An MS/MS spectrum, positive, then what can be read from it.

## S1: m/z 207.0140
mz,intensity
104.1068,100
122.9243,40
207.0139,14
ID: Composition C5H9KN2NaO3+; not identified further. This ion alone may not settle the call. Some main peaks are unassigned, so the spectrum may be mixed. RT 52 s.

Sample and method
Sample origin: Nicotiana benthamiana
Mass spectrometer: Q Exactive
Study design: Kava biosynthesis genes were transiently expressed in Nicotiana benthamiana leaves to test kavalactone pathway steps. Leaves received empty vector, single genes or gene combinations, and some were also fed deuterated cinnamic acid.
This injection: genotype: transient expression of PmSPS1, KOMT1 and CYP719A26
Data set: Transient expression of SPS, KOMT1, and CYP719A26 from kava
Tags: PmCYP719A26, kava
Accession: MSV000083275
